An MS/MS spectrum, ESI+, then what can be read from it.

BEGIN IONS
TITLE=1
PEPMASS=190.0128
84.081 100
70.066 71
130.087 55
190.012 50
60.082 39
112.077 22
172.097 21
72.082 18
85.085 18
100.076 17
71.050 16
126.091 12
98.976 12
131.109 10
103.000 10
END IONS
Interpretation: No formula scored well. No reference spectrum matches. CE 27.5.

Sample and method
Study organism: Sagittaria trifolia
Instrument: Q Exactive
Data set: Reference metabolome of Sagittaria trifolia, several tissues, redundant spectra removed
